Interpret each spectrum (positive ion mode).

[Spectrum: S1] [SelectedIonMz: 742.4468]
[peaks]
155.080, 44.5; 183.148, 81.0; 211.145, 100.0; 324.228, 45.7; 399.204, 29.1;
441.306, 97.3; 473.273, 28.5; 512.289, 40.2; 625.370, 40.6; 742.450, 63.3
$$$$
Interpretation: [M+H]+ of C38H59N7O8; a weak lead is CCC(C)C(NC(=O)C(NC(=O)C1CCCN1C(=O)C(Cc1ccccc1)NC(=O)C1CCCN1C(=O)CN)C(C)CC)C(=O)NC(C(=O)O)C(C)C or something close to it. Class: Polypeptides. Estimated probability 0.52. RT = 311 s.
Chance of each structure for C38H59N7O8 [M+H]+: CCC(C)C(NC(=O)C(NC(=O)C1CCCN1C(=O)C(Cc1ccccc1)NC(=O)C1CCCN1C(=O)CN)C(C)CC)C(=O)NC(C(=O)O)C(C)C: 0.42; CCC(C)C(NC(=O)C1CCCN1C(=O)C(Cc1ccccc1)NC(=O)C1CCCN1C(=O)CN)C(=O)NC(CC(C)C)C(=O)NC(C(=O)O)C(C)C: 0.12; not listed: 0.46
Fragment ions: 742.450 C38H60N7O8+ precursor; 211.145 C16H19+; 183.148 C10H19N2O+; 155.080 C7H11N2O2+

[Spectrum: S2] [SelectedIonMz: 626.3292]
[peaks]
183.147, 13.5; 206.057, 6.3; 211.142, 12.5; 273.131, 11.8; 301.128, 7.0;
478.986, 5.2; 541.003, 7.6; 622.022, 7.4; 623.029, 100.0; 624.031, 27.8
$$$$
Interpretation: C31H44N7O7+; most likely C31H43N7O7 as [M+H]+. No structure assigned. Much of the strong signal is not assigned to this ion. RT = 361 s

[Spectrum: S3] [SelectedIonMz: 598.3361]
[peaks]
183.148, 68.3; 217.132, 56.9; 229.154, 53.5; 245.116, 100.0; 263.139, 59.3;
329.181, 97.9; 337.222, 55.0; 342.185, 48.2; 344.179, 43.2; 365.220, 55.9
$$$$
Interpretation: No confident formula. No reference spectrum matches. RT = 309 s

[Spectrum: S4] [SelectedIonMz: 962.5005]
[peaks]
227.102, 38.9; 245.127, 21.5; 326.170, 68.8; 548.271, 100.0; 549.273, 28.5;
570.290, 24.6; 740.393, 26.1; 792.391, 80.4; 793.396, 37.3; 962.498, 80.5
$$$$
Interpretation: C48H68N9O12+; most likely C48H67N9O12 as [M+H]+. No structure assigned. Class: Carboxylic acids and derivatives. Estimated probability 0.85. RT = 301 s.
Chance of each structure for C48H67N9O12 [M+H]+: CC(NC(=O)C(N)C(C)C)C(=O)N1CCCC1C(=O)NC(Cc1ccccc1)C(=O)N1CCCC1C(=O)NC(CCC(=O)O)C(=O)NC(C(=O)NC(Cc1ccccc1)C(=O)NCC(=O)O)C(C)C (in silico): 0.14; not listed: 0.86

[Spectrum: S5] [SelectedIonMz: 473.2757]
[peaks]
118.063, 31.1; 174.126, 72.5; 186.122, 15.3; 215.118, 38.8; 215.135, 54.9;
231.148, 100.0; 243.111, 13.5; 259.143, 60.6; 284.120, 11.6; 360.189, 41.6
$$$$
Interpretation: Best ion formula, uncertain: C25H37N4O5+. Estimated probability 0.71. RT = 294 s.
Fragment ions: 360.189 C19H26N3O4+ (loss of C6H11NO); 284.120 C12H18N3O5+ (loss of C13H19N); 259.143 C15H19N2O2+; 243.111 C14H15N2O2+; 231.148 C14H19N2O+; 215.118 C13H15N2O+; 186.122 C8H16N3O2+; 174.126 C12H16N+

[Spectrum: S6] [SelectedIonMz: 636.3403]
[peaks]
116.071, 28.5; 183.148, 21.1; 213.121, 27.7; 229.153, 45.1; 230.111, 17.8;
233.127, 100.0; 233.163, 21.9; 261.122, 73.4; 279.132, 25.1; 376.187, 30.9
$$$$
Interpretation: Best ion formula, uncertain: C34H46N5O7+. Estimated probability 0.58. RT = 303 s.
Chance of each structure for C34H45N5O7 [M+H]+: CCC(C)C(NC(=O)C1CCCN1C(=O)C(N)Cc1ccc(O)cc1)C(=O)N1CCCC1C(=O)NC(Cc1ccccc1)C(=O)O: 0.32; CCC(C)C(NC(=O)C1CCCN1C(=O)C(Cc1ccccc1)NC(=O)C1CCCN1C(=O)C(N)Cc1ccc(O)cc1)C(=O)O: 0.13; not listed: 0.55
Fragment ions: 279.132 C14H19N2O4+; 261.122 C14H17N2O3+; 233.163 C14H21N2O+; 233.127 C13H17N2O2+; 230.111 C9H16N3O4+; 229.153 C11H21N2O3+; 213.121 C10H17N2O3+; 183.148 C10H19N2O+; 116.071 C5H10NO2+

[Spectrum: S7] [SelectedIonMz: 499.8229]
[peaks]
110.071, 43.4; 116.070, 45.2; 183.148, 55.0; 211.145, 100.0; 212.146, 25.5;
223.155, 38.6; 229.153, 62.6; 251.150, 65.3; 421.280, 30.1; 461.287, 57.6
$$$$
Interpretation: Low-mass fragments fit 116.070 C5H10NO2+. No confident formula. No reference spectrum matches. RT = 315 s

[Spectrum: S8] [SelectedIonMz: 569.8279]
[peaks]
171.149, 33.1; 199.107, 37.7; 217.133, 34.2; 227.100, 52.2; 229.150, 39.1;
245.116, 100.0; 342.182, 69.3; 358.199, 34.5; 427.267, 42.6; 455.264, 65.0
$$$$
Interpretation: Low-mass fragments fit 171.149 C9H19N2O+. No confident formula. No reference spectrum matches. RT = 314 s

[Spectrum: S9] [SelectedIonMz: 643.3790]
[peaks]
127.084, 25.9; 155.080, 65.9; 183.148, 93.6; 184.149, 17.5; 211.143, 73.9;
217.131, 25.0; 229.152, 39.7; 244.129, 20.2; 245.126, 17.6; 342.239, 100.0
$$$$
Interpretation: [M+H]+ of C33H50N6O7; a weak lead is CCC(C)C(NC(=O)C1CCCN1C(=O)C(Cc1ccccc1)NC(=O)C1CCCN1C(=O)CN)C(=O)NC(CC(C)C)C(=O)O or something close to it. Class: Polypeptides. Estimated probability 0.51. RT = 302 s.
Chance of each structure for C33H50N6O7 [M+H]+: CCC(C)C(NC(=O)C(NC(=O)C1CCCN1C(=O)C(Cc1ccccc1)NC(=O)C1CCCN1C(=O)CN)C(C)CC)C(=O)O: 0.09; CCC(C)C(NC(=O)C1CCCN1C(=O)C(Cc1ccccc1)NC(=O)C1CCCN1C(=O)CN)C(=O)NC(CC(C)C)C(=O)O: 0.03; not listed: 0.88
Fragment ions: 217.131 C13H17N2O+; 211.143 C11H19N2O2+; 183.148 C10H19N2O+; 155.080 C7H11N2O2+

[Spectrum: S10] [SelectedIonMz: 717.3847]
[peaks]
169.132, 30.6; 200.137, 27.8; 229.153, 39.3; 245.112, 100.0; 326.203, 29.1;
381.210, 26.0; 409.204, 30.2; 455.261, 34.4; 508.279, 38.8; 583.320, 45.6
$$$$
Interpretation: No confident formula. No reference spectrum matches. RT = 334 s

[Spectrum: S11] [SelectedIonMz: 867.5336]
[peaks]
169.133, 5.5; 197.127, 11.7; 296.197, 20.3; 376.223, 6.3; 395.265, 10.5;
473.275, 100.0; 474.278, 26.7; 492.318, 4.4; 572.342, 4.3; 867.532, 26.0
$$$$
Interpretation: C45H71N8O9+; most likely C45H70N8O9 as [M+H]+. No structure assigned. Estimated probability 0.81. RT = 325 s.
Fragment ions: 867.532 C45H71N8O9+ precursor; 296.197 C15H26N3O3+; 197.127 C10H17N2O2+; 169.133 C9H17N2O+

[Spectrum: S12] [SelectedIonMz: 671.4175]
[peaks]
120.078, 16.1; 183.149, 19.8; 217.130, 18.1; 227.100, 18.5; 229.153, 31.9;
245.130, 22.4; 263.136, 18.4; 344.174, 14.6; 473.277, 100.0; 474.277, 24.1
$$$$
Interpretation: No confident formula. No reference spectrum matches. RT = 355 s

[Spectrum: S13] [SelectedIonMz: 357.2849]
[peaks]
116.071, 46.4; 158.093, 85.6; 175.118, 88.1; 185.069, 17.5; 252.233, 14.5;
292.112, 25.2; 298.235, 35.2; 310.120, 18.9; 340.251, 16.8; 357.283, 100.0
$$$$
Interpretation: [M+H]+ of C18H36N4O3; a weak lead is Arg-C12:0, CCCCCCCCCCCC(=O)NC(CCCNC(=N)N)C(=O)O or something close to it. Class: Carboxylic acids and derivatives. Estimated probability 0.52. RT = 359 s.
Chance of each structure for C18H36N4O3 [M+H]+: Arg-C12:0, CCCCCCCCCCCC(=O)NC(CCCNC(=N)N)C(=O)O: 0.52; not listed: 0.48
Fragment ions: 357.283 C18H37N4O3+ precursor; 298.235 C17H32NO3+ (loss of CH5N3); 175.118 C6H15N4O2+ (loss of C12H22O); 158.093 C6H12N3O2+ (loss of C12H25NO); 116.071 C5H10NO2+

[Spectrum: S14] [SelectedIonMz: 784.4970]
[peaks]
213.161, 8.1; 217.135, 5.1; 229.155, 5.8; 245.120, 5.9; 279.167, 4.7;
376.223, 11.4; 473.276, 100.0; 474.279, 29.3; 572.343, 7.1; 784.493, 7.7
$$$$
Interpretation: C41H66N7O8+; most likely C41H65N7O8 as [M+H]+. No structure assigned. Estimated probability 0.83. RT = 331 s.
Fragment ions: 784.493 C41H66N7O8+ precursor; 572.343 C30H46N5O6+; 229.155 C11H21N2O3+; 213.161 C16H21+

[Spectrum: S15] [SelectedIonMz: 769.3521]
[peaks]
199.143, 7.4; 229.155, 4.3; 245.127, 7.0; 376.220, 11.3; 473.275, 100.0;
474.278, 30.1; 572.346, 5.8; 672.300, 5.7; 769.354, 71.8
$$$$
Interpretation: C39H50N6NaO9+; most likely C39H50N6O9 as [M+Na]+. No structure assigned. Another ion of the same compound would help confirm this. Estimated probability 0.85. RT = 319 s.
Fragment ions: 769.354 C39H50N6NaO9+ precursor; 199.143 C10H19N2O2+

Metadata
Sample origin: Staphylococcus aureus
Instrument: impact
Medium: CA-MHB
Strain: LAC
Method: positive polarity, MS2
Time: 3.5 h
Dataset: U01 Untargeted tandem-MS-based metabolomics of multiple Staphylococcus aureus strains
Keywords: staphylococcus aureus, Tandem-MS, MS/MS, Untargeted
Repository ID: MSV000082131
